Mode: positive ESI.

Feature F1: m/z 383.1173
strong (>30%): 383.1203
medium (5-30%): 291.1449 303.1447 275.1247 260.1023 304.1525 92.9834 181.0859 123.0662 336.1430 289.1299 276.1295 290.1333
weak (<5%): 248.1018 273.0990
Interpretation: Formula candidates: C16H23N4O3S2+, score 0.20. Observed at 5.7 min.

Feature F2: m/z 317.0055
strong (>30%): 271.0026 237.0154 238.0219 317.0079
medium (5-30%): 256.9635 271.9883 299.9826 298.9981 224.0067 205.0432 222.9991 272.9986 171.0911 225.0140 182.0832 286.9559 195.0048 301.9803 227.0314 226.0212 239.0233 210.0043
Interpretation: Neutral losses: NH3 to 299.9826, H2O to 298.9981, CH2O2 to 271.0026. Observed at 5.8 min.

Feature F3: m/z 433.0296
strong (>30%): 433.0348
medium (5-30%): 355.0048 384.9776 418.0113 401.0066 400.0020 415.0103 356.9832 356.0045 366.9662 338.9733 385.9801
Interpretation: Neutral losses: CH4O to 401.0066. Formula candidates: C13H18N2NaO9S2+, score 0.15. Observed at 5.8 min.

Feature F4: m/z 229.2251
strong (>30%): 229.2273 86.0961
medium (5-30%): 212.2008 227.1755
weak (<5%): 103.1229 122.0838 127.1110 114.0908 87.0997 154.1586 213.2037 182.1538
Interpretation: [M+H]+ of C13H28N2O; a weak lead is N-(5-aminopentyl)octanamide, CCCCCCCC(=O)NCCCCCN or something close to it. This structure is predicted, not taken from a compound database. Class: Carboximidic acids and derivatives. Estimated probability 0.71. Observed at 5.9 min.
Annotated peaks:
m/z 229.2273 C13H29N2O+ (precursor)
m/z 212.2008 C13H26NO+ (loss of NH3)
m/z 127.1110 C8H15O+
m/z 114.0908 C6H12NO+
m/z 103.1229 C5H15N2+
m/z 86.0961 C5H12N+
Chance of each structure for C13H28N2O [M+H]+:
N-(5-aminopentyl)octanamide, CCCCCCCC(=O)NCCCCCN (in silico), p=71%
something else, p=29%

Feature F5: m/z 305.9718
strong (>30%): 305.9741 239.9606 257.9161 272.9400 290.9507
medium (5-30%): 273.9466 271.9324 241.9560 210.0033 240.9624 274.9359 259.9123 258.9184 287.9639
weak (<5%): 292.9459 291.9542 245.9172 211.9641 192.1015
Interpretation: Likely inorganic or metal-containing ion. Estimated probability 0.80. Observed at 6.0 min.

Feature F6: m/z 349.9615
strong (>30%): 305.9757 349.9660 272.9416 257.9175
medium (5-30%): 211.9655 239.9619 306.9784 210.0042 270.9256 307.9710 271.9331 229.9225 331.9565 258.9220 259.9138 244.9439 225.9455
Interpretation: Likely inorganic or metal-containing ion. Estimated probability 0.80. Observed at 6.2 min.

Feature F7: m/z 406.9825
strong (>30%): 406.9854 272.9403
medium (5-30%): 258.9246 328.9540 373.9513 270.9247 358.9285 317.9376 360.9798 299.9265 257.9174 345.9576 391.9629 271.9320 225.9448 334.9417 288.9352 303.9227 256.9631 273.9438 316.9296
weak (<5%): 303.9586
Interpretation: Likely inorganic or metal-containing ion. Estimated probability 0.65. Observed at 6.2 min.

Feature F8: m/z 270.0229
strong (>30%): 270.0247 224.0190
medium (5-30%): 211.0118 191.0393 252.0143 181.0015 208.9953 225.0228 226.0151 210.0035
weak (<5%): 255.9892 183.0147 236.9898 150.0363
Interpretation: Neutral losses: H2O to 252.0143, CH2O2 to 224.0190. Formula candidates: C10H8NO8+, score 0.68; C11H12NO3S2+, score 0.30. Top candidate: [M+H]+ of C10H7NO8. Under C10H8NO8+: main product ions: 252.0143 C10H6NO7+, 224.0190 C9H6NO6+. Observed at 6.5 min.

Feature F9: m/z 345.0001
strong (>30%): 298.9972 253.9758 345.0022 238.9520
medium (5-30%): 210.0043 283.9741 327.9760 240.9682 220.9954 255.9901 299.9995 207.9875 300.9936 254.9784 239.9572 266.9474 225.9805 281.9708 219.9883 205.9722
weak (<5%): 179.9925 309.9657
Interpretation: Neutral losses: NH3 to 327.9760, CH2O2 to 298.9972. Formula candidates: C13H11Cl2N2O5+, score 0.49; C12H11ClN2O6P+, score 0.34. Observed at 6.5 min.

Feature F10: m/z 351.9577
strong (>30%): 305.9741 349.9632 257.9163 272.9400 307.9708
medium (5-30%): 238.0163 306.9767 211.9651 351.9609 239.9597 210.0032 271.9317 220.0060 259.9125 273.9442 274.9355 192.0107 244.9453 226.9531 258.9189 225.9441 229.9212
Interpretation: Likely inorganic or metal-containing ion. Estimated probability 0.65. Observed at 6.5 min.

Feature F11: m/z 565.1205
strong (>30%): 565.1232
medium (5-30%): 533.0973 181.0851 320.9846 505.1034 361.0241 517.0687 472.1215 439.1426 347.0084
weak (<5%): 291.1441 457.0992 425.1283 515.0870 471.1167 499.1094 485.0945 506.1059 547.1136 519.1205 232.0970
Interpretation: Neutral losses: H2O to 547.1136, CH4O to 533.0973, CH2O2 to 519.1205, C2H4O2 to 505.1034. Observed at 6.7 min.

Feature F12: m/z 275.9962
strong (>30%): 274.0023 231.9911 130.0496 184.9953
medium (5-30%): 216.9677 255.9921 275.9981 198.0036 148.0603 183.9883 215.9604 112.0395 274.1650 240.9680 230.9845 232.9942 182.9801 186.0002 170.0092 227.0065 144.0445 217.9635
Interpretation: Neutral losses: HF to 255.9921. Observed at 6.8 min.

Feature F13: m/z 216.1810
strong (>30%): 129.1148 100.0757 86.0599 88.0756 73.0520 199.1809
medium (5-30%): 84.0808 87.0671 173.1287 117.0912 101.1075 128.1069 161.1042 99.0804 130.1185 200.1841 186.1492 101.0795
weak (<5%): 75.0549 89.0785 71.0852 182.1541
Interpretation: Fragments with one fitting formula: 101.1075 C5H13N2+. Formula candidates: C9H22N5O+, score 0.40. Observed at 6.8 min.

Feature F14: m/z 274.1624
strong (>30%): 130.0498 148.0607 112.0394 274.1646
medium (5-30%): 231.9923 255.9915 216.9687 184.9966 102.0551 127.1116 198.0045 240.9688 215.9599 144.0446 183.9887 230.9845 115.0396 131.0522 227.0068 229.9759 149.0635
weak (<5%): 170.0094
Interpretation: Unassigned. Observed at 6.8 min.

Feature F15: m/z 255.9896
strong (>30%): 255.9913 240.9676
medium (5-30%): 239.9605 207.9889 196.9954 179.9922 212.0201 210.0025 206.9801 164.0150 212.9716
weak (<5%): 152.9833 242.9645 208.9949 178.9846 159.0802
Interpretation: Reads as calcium adduct ion (CaC3H10N3O6S+). Estimated probability 0.71. Observed at 6.9 min.

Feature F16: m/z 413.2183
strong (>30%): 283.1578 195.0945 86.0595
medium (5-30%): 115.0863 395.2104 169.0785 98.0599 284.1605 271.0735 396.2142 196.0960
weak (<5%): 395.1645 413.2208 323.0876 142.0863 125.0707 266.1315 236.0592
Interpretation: Neutral losses: H2O to 395.2104. Fragments with one fitting formula: 115.0863 C5H11N2O+, 86.0595 C4H8NO+. Formula candidates: C19H33N4O4S+, score 0.38. Observed at 6.9 min.

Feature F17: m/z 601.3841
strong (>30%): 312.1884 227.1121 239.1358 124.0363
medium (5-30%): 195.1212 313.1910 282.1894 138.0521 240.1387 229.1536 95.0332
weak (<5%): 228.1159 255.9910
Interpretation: Best ion formula, uncertain: C26H54N6NaO8+. Estimated probability 0.71. Observed at 7.1 min.
Annotated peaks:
m/z 229.1536 C11H21N2O3+
m/z 195.1212 C7H16N4NaO+
m/z 138.0521 C5H9NNaO2+
m/z 124.0363 C4H7NNaO2+

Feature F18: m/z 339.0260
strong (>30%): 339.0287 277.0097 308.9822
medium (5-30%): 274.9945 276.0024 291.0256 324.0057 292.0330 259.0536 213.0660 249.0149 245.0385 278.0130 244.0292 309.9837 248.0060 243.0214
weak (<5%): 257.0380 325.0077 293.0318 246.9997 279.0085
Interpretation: Neutral losses: CH4S to 291.0256. Formula candidates: C13H11N2O7S+, score 0.35. Observed at 7.2 min.

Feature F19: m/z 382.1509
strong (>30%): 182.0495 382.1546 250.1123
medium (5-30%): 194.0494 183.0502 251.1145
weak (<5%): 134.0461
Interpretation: Likely CSc1nc(NCC=C(C)C)c2ncn(C3OC(CO)C(O)C3O)c2n1 (C16H23N5O4S, [M+H]+). Estimated probability 0.77. Observed at 7.5 min.
Annotated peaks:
m/z 382.1546 C16H24N5O4S+ (precursor)
m/z 250.1123 C11H16N5S+
m/z 194.0494 C7H8N5S+
m/z 182.0495 C6H8N5S+
Chance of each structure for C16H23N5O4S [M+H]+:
CSc1nc(NCC=C(C)C)c2ncn(C3OC(CO)C(O)C3O)c2n1, p=77%
something else, p=23%

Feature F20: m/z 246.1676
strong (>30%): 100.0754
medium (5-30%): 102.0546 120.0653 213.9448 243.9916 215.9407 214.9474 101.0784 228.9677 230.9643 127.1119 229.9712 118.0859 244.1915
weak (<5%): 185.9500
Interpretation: Formula candidates: C12H24NO4+, score 0.18. Observed at 7.5 min.

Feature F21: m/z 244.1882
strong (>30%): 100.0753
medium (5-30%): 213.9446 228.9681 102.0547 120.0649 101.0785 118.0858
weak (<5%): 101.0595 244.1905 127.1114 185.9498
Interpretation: Fragments with one fitting formula: 120.0649 C4H10NO3+. Formula candidates: C13H26NO3+, score 0.33. Observed at 7.6 min.

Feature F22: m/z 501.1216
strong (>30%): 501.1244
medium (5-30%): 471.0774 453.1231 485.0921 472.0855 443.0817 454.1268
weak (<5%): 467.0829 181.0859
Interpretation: Neutral losses: CH4S to 453.1231. Formula candidates: C23H25N4O5S2+, score 0.13. Observed at 7.6 min.

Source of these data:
Species: Burkholderia
Mass spectrometer: impact
Preparation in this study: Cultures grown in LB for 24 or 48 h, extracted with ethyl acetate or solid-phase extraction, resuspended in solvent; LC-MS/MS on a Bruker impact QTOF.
Run details: medium: LB; strain: Burkholderia cenocepacia J2315 hmgA variant; extract: ethyl acetate; time: 48 h; genotype: hmgA variant
Study: Burkholderia trimethoprim LB
Repository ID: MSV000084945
